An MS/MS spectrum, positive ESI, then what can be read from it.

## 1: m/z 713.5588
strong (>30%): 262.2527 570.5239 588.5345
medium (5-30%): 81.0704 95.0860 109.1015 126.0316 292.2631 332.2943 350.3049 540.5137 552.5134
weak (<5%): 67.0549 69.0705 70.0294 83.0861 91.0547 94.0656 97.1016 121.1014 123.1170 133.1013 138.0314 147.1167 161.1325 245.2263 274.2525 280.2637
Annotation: Tentative composition C40H78N2O6P+. It comes off at 21.6 min.

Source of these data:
Source given for the study: Bathymodiolus antarcticus|1684310
MS platform: Q Exactive
Preparation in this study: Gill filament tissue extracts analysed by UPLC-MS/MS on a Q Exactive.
Material: gill filament
Data set: MetaboLights MTBLS746 - GNPS Spatial metabolomics of in situ, host-microbe interactions (UPLC-MS/MS assay)
